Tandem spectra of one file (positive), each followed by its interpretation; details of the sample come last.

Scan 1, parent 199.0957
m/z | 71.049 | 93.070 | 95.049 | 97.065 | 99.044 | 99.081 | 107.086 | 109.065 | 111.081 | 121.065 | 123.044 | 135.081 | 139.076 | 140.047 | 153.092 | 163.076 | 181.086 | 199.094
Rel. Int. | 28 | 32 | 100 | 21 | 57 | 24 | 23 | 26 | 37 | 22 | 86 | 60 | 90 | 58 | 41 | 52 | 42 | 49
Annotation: Likely formula C10H14O4 ([M+H]+, ion C10H15O4+). Estimated probability 0.85. Retention time: 40 s.
Peak assignments: 199.094: C10H15O4+ (precursor); 181.086: C10H13O3+ (loss of H2O); 163.076: C10H11O2+ (loss of 2 H2O); 153.092: C9H13O2+ (loss of CH2O2); 140.047: C7H8O3+•; 139.076: C8H11O2+ (loss of C2H4O2); 135.081: C9H11O+ (loss of CH2O2 + H2O); 123.044: C7H7O2+ (loss of C3H8O2); 121.065: C8H9O+ (loss of C2H6O3); 111.081: C7H11O+ (loss of C3H4O3); 109.065: C7H9O+ (loss of C3H6O3); 107.086: C8H11+ (loss of C2H4O4); 99.081: C6H11O+; 99.044: C5H7O2+; 97.065: C6H9O+; 95.049: C6H7O+; 93.070: C7H9+; 71.049: C4H7O+

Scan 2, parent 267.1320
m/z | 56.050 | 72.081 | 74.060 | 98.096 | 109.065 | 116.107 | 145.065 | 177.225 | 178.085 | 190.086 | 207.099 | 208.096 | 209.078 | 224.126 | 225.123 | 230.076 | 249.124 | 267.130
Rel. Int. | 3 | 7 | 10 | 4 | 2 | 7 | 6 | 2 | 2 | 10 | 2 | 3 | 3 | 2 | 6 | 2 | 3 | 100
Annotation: Mass differences fit HNCO to 224.126. By mass alone: 145.065 C10H9O+, 116.107 C6H14NO+, 109.065 C7H9O+, 98.096 C6H12N+, 74.060 C3H8NO+, 72.081 C4H10N+, 56.050 C3H6N+. No confident formula. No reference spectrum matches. Retention time: 42 s.

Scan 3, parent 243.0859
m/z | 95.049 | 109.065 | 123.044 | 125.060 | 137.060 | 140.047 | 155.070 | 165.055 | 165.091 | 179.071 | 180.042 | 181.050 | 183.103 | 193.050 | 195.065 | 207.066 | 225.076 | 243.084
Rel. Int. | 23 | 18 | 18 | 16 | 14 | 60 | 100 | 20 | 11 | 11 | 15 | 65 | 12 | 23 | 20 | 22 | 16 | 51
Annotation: Mass differences fit H2O to 225.076, 2 H2O to 207.066, CH2O2 + H2O to 179.071. Formula candidates: C11H15O6+, score 0.88. Top candidate: [M+H]+ of C11H14O6. Assuming C11H15O6+: fragments: 225.076 C11H13O5+, 207.066 C11H11O4+, 195.065 C10H11O4+, 193.050 C10H9O4+, 181.050 C9H9O4+, 179.071 C10H11O3+, 165.091 C10H13O2+, 165.055 C9H9O3+, 155.070 C8H11O3+, 137.060 C8H9O2+, 125.060 C7H9O2+, 123.044 C7H7O2+, 109.065 C7H9O+, 95.049 C6H7O+. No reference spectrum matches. Retention time: 53 s.

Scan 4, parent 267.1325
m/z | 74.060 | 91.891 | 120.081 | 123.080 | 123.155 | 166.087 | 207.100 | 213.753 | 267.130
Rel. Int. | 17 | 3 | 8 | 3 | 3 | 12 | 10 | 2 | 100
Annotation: By mass alone: 166.087 C9H12NO2+, 123.080 C8H11O+, 120.081 C8H10N+, 74.060 C3H8NO+. No confident formula. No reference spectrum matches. Retention time: 57 s.

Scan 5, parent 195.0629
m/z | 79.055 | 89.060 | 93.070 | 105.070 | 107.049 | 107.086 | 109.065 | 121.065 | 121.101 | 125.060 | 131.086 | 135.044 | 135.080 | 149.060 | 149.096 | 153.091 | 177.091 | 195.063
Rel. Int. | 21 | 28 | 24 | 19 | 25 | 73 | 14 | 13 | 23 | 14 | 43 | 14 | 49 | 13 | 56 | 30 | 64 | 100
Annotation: Tentative composition C8H12NaO4+. Retention time: 61 s.

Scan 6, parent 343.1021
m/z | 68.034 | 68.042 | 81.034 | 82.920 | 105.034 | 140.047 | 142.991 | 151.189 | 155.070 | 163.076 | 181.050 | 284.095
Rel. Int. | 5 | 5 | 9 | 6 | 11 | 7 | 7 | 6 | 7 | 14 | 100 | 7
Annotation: Likely COc1cc(C(=O)OCC2OC(O)C(O)C(O)C2O)cc(OC)c1O or a close isomer (C15H20O10, [M+H-H2O]+). Estimated probability 0.70. Retention time: 78 s.
Peak assignments: 181.050: C9H9O4+; 163.076: C10H11O2+; 155.070: C8H11O3+; 105.034: C7H5O+; 81.034: C5H5O+
Candidates for C15H20O10 [M+H-H2O]+, with the chance of each: 0.70 COc1cc(C(=O)OCC2OC(O)C(O)C(O)C2O)cc(OC)c1O; 0.30 other

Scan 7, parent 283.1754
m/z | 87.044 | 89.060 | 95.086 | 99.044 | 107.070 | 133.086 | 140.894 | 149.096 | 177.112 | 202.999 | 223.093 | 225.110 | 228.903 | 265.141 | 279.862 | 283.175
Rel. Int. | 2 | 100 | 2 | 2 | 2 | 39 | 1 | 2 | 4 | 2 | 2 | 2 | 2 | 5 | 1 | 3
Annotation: [M+H]+ of C12H26O7, probably Hexaethylene glycol, OCCOCCOCCOCCOCCOCCO. Estimated probability 0.82. Retention time: 85 s.
Peak assignments: 283.175: C12H27O7+ (precursor); 133.086: C6H13O3+; 89.060: C4H9O2+
Candidates for C12H26O7 [M+H]+, with the chance of each: 0.82 Hexaethylene glycol, OCCOCCOCCOCCOCCOCCO; 0.18 other

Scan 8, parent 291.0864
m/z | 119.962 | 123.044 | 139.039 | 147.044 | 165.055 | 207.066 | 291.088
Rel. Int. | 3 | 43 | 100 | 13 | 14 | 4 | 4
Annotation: [M+H]+ of C15H14O6, probably epicatechin, Oc1cc(O)c2c(c1)OC(c1ccc(O)c(O)c1)C(O)C2. Class: Flavonoids. Estimated probability 0.84. Retention time: 93 s.
Peak assignments: 291.088: C15H15O6+ (precursor); 207.066: C11H11O4+ (loss of C4H4O2); 165.055: C9H9O3+; 147.044: C9H7O2+; 139.039: C7H7O3+; 123.044: C7H7O2+
Candidates for C15H14O6 [M+H]+, with the chance of each: 0.84 epicatechin, Oc1cc(O)c2c(c1)OC(c1ccc(O)c(O)c1)C(O)C2; 0.16 other

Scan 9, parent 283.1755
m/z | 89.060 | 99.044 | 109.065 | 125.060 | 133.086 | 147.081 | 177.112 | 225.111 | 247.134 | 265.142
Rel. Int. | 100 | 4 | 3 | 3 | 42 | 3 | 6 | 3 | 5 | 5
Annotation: [M+H]+ of C12H26O7, probably Hexaethylene glycol, OCCOCCOCCOCCOCCOCCO. Estimated probability 0.81. Retention time: 101 s.
Peak assignments: 177.112: C8H17O4+; 133.086: C6H13O3+; 89.060: C4H9O2+
Candidates for C12H26O7 [M+H]+, with the chance of each: 0.81 Hexaethylene glycol, OCCOCCOCCOCCOCCOCCO; 0.19 other

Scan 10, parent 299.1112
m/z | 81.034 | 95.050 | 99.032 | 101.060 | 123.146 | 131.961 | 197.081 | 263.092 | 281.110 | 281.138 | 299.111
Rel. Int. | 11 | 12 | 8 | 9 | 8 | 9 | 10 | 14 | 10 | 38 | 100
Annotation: By mass alone: 101.060 C5H9O2+, 95.050 C6H7O+, 81.034 C5H5O+. No confident formula. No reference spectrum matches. Retention time: 107 s.

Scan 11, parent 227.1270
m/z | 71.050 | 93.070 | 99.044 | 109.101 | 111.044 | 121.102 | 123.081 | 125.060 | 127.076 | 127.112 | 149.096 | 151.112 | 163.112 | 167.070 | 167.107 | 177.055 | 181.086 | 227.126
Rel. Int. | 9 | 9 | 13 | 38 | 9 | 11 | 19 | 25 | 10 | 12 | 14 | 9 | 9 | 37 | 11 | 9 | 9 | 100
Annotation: Mass differences fit C2H6O to 181.086, C2H4O2 to 167.107. By mass alone: 167.107 C10H15O2+, 167.070 C9H11O3+, 163.112 C11H15O+, 151.112 C10H15O+, 149.096 C10H13O+, 127.112 C8H15O+, 127.076 C7H11O2+, 125.060 C7H9O2+, 123.081 C8H11O+, 121.102 C9H13+, 111.044 C6H7O2+, 109.101 C8H13+, 99.044 C5H7O2+, 93.070 C7H9+, 71.050 C4H7O+. No confident formula. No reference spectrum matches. Retention time: 108 s.

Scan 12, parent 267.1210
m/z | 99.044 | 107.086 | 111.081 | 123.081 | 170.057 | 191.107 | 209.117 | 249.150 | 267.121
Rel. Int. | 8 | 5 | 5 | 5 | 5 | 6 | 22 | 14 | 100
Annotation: Tentative composition C12H20NaO5+. This scan alone may not settle the call. Estimated probability 0.71. Retention time: 112 s.
Peak assignments: 267.121: C12H20NaO5+ (precursor); 209.117: C12H17O3+ (loss of H3NaO2); 191.107: C12H15O2+ (loss of H5NaO3); 170.057: C8H10O4+•; 123.081: C8H11O+; 111.081: C7H11O+; 107.086: C8H11+; 99.044: C5H7O2+

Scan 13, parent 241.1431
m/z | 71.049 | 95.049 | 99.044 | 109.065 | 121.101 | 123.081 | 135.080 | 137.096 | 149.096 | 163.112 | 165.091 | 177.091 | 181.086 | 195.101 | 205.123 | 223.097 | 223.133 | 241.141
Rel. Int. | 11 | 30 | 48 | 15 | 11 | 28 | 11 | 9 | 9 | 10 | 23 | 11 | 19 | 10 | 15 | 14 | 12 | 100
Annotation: Mass differences fit H2O to 223.133, 2 H2O to 205.123, C2H6O to 195.101. Formula candidates: C13H21O4+, score 0.83. Top candidate: [M+H]+ of C13H20O4. Assuming C13H21O4+: fragments: 223.133 C13H19O3+, 205.123 C13H17O2+, 195.101 C11H15O3+, 181.086 C10H13O3+, 177.091 C11H13O2+, 165.091 C10H13O2+, 163.112 C11H15O+, 149.096 C10H13O+, 137.096 C9H13O+, 135.080 C9H11O+, 123.081 C8H11O+, 121.101 C9H13+, 109.065 C7H9O+, 99.044 C5H7O2+, 95.049 C6H7O+, 71.049 C4H7O+. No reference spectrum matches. Retention time: 125 s.

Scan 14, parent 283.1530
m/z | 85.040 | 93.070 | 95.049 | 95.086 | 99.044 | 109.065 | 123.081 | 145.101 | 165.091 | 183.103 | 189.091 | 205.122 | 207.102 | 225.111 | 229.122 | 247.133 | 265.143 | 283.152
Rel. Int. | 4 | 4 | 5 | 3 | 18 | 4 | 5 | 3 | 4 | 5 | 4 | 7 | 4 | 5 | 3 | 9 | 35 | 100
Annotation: Mass differences fit H2O to 265.143, 2 H2O to 247.133. By mass alone: 145.101 C11H13+, 123.081 C8H11O+, 109.065 C7H9O+, 99.044 C5H7O2+, 95.086 C7H11+, 95.049 C6H7O+, 93.070 C7H9+, 85.040 C3H5N2O+. No confident formula. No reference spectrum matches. Retention time: 131 s.

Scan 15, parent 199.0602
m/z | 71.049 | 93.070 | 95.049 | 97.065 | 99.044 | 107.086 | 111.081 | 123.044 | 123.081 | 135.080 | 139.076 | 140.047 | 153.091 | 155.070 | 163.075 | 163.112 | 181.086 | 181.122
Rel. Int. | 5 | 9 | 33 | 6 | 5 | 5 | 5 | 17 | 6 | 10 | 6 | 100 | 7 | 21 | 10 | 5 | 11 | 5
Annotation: Tentatively Syringic acid, COc1cc(C(=O)O)cc(OC)c1O or a related isomer (C9H10O5, [M+H]+). Estimated probability 0.52. Retention time: 133 s.
Peak assignments: 155.070: C8H11O3+ (loss of CO2); 140.047: C7H8O3+•; 123.044: C7H7O2+ (loss of C2H4O3); 111.081: C7H11O+ (loss of C2O4); 99.044: C5H7O2+; 97.065: C6H9O+; 95.049: C6H7O+; 93.070: C7H9+; 71.049: C4H7O+
Candidates for C9H10O5 [M+H]+, with the chance of each: 0.18 Syringic acid, COc1cc(C(=O)O)cc(OC)c1O; 0.16 3-Hydroxy-4,5-dimethoxybenzoic acid, COc1cc(C(=O)O)cc(O)c1OC; 0.66 other

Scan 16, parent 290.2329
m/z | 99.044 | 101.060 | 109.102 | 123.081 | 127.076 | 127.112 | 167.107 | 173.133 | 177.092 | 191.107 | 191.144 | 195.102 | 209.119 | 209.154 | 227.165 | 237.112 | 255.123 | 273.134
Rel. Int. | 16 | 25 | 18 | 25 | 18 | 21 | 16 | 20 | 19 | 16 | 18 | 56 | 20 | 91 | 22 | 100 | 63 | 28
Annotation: Tentative composition C15H32NO4+. Estimated probability 0.61. Retention time: 151 s.
Peak assignments: 227.165: C13H23O3+ (loss of C2H9NO); 209.154: C13H21O2+ (loss of C2H11NO2); 191.144: C13H19O+ (loss of C2H13NO3); 173.133: C13H17+; 127.112: C8H15O+; 127.076: C7H11O2+; 123.081: C8H11O+; 109.102: C8H13+; 101.060: C5H9O2+; 99.044: C5H7O2+

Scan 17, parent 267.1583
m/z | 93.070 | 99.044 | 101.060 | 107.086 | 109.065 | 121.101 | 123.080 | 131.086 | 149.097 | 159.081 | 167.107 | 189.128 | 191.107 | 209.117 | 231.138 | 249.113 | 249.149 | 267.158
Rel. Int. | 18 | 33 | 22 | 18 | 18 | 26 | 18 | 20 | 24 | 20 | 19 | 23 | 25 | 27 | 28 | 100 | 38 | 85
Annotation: Tentative composition C15H23O4+. This scan alone may not settle the call. Estimated probability 0.81. Retention time: 159 s.
Peak assignments: 267.158: C15H23O4+ (precursor); 249.149: C15H21O3+ (loss of H2O); 231.138: C15H19O2+ (loss of 2 H2O); 209.117: C12H17O3+ (loss of C3H6O); 191.107: C12H15O2+ (loss of C3H8O2); 189.128: C13H17O+ (loss of C2H6O3); 167.107: C10H15O2+; 149.097: C10H13O+; 131.086: C10H11+; 123.080: C8H11O+; 121.101: C9H13+; 109.065: C7H9O+; 107.086: C8H11+; 101.060: C5H9O2+; 99.044: C5H7O2+; 93.070: C7H9+

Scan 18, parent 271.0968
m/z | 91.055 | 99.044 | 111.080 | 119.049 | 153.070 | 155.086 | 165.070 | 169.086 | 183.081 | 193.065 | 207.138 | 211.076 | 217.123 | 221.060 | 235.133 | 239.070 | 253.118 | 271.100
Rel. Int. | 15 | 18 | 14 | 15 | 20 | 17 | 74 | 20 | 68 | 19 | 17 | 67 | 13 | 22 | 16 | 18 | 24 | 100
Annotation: Mass differences fit CH4O to 239.070, C2H4O2 to 211.076. Formula candidates: C16H15O4+, score 0.87. Top candidate: [M+H]+ of C16H14O4. Assuming C16H15O4+: fragment formulas: 239.070 C15H11O3+, 221.060 C15H9O2+, 211.076 C14H11O2+, 193.065 C14H9O+, 183.081 C13H11O+, 165.070 C13H9+, 155.086 C12H11+, 153.070 C12H9+, 119.049 C8H7O+, 99.044 C5H7O2+, 91.055 C7H7+. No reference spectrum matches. Retention time: 164 s.

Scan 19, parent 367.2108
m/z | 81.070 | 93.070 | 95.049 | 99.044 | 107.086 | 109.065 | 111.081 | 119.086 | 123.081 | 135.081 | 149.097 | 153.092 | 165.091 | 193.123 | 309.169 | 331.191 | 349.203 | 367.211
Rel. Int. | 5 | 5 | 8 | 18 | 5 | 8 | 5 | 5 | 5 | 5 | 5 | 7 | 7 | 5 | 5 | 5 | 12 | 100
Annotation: Tentative composition C18H32NaO6+. Estimated probability 0.77. Retention time: 179 s.
Peak assignments: 367.211: C18H32NaO6+ (precursor); 193.123: C12H17O2+; 165.091: C10H13O2+; 153.092: C9H13O2+; 149.097: C10H13O+; 135.081: C9H11O+; 123.081: C8H11O+; 119.086: C9H11+; 111.081: C7H11O+; 109.065: C7H9O+; 107.086: C8H11+; 99.044: C5H7O2+; 95.049: C6H7O+; 93.070: C7H9+; 81.070: C6H9+

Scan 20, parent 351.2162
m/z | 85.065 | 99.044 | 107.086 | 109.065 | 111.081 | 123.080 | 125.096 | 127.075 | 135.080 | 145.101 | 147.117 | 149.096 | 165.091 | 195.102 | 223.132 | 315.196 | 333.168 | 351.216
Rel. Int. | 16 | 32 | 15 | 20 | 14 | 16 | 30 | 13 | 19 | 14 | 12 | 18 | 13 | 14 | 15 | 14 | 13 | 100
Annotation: Likely formula C20H30O5 ([M+H]+, ion C20H31O5+). Estimated probability 0.72. Retention time: 181 s.
Peak assignments: 351.216: C20H31O5+ (precursor); 315.196: C20H27O3+ (loss of 2 H2O); 195.102: C11H15O3+; 165.091: C10H13O2+; 149.096: C10H13O+; 147.117: C11H15+; 145.101: C11H13+; 135.080: C9H11O+; 127.075: C7H11O2+; 125.096: C8H13O+; 123.080: C8H11O+; 111.081: C7H11O+; 109.065: C7H9O+; 107.086: C8H11+; 99.044: C5H7O2+; 85.065: C5H9O+

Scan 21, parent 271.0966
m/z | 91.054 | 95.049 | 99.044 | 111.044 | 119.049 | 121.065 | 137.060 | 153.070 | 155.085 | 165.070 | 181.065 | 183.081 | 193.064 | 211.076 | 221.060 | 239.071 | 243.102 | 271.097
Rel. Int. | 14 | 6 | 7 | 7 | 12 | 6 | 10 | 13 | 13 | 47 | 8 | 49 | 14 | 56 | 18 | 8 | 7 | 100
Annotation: Tentatively COc1cc(C=Cc2ccc(O)c(C=O)c2)ccc1O or a related isomer (C16H14O4, [M+H]+). Estimated probability 0.50. Retention time: 182 s.
Peak assignments: 271.097: C16H15O4+ (precursor); 243.102: C15H15O3+ (loss of CO); 239.071: C15H11O3+ (loss of CH4O); 221.060: C15H9O2+ (loss of CH6O2); 211.076: C14H11O2+ (loss of C2H4O2); 183.081: C13H11O+ (loss of C3H4O3); 181.065: C13H9O+ (loss of C3H6O3); 165.070: C13H9+; 155.085: C12H11+; 153.070: C12H9+; 137.060: C8H9O2+; 121.065: C8H9O+; 119.049: C8H7O+; 111.044: C6H7O2+; 99.044: C5H7O2+; 95.049: C6H7O+; 91.054: C7H7+
Candidates for C16H14O4 [M+H]+, with the chance of each: 0.12 COc1cc(C=Cc2ccc(O)c(C=O)c2)ccc1O; 0.05 COc1cc(C=Cc2ccc(O)cc2)cc(C=O)c1O (in silico); 0.83 other

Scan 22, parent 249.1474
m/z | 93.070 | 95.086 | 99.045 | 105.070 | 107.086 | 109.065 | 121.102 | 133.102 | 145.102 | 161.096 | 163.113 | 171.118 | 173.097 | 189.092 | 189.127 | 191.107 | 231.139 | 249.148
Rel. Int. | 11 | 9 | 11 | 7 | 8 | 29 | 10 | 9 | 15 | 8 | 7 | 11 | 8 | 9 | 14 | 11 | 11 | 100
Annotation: Mass differences fit C2H4O2 to 189.127. By mass alone: 145.102 C11H13+, 133.102 C10H13+, 121.102 C9H13+, 109.065 C7H9O+, 107.086 C8H11+, 105.070 C8H9+, 99.045 C5H7O2+, 95.086 C7H11+, 93.070 C7H9+. No confident formula. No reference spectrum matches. Retention time: 196 s.

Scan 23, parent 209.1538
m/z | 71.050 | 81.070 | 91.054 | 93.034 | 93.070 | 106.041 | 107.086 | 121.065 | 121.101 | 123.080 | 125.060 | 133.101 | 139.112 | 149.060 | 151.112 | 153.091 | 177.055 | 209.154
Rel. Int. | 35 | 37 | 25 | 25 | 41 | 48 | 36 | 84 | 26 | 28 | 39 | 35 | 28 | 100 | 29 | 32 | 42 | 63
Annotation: Likely formula C13H20O2 ([M+H]+, ion C13H21O2+). Estimated probability 0.81. Retention time: 206 s.
Peak assignments: 209.154: C13H21O2+ (precursor); 153.091: C9H13O2+ (loss of C4H8); 151.112: C10H15O+ (loss of C3H6O); 139.112: C9H15O+ (loss of C4H6O); 133.101: C10H13+ (loss of C3H8O2); 125.060: C7H9O2+ (loss of C6H12); 123.080: C8H11O+ (loss of C5H10O); 121.101: C9H13+ (loss of C4H8O2); 121.065: C8H9O+ (loss of C5H12O); 107.086: C8H11+; 106.041: C7H6O+•; 93.070: C7H9+; 93.034: C6H5O+; 91.054: C7H7+; 81.070: C6H9+; 71.050: C4H7O+
Candidates for C13H20O2 [M+H]+, with the chance of each: 0.10 CC(=O)C=CC12OC1(C)CCCC2(C)C; 0.06 hydroxy-beta-ionone, CC(=O)C=CC1=C(C)CC(O)CC1(C)C; 0.84 other

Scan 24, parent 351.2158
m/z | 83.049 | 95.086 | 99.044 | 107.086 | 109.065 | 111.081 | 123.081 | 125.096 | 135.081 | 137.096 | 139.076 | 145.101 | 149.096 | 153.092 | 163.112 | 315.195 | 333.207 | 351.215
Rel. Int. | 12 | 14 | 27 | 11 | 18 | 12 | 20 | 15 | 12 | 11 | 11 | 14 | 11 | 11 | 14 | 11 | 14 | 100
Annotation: Likely formula C20H30O5 ([M+H]+, ion C20H31O5+). Estimated probability 0.71. Retention time: 213 s.
Peak assignments: 351.215: C20H31O5+ (precursor); 333.207: C20H29O4+ (loss of H2O); 315.195: C20H27O3+ (loss of 2 H2O); 163.112: C11H15O+; 153.092: C9H13O2+; 149.096: C10H13O+; 145.101: C11H13+; 139.076: C8H11O2+; 137.096: C9H13O+; 135.081: C9H11O+; 125.096: C8H13O+; 123.081: C8H11O+; 111.081: C7H11O+; 109.065: C7H9O+; 107.086: C8H11+; 99.044: C5H7O2+; 95.086: C7H11+; 83.049: C5H7O+

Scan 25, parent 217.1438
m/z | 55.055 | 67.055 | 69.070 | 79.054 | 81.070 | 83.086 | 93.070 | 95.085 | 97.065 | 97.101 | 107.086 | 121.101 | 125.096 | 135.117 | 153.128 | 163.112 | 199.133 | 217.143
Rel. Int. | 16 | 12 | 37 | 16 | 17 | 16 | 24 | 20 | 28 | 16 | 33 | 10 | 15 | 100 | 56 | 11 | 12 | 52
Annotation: [M+H]+ of C11H20O4, probably Undecanedioic acid, O=C(O)CCCCCCCCCC(=O)O. Estimated probability 0.87. Retention time: 220 s.
Peak assignments: 217.143: C11H21O4+ (precursor); 199.133: C11H19O3+ (loss of H2O); 163.112: C11H15O+ (loss of 3 H2O); 153.128: C10H17O+ (loss of CH2O2 + H2O); 135.117: C10H15+ (loss of CH6O4); 125.096: C8H13O+ (loss of C3H8O3); 121.101: C9H13+ (loss of C2H8O4); 107.086: C8H11+; 97.101: C7H13+; 97.065: C6H9O+; 95.085: C7H11+; 93.070: C7H9+; 83.086: C6H11+; 81.070: C6H9+; 79.054: C6H7+; 69.070: C5H9+; 67.055: C5H7+; 55.055: C4H7+
Candidates for C11H20O4 [M+H]+, with the chance of each: 0.87 Undecanedioic acid, O=C(O)CCCCCCCCCC(=O)O; 0.13 other

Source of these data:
Source: Homo sapiens
Acquired on: Q Exactive
Material: skin swab
Title: Pharm vs Control Skin study
Accession: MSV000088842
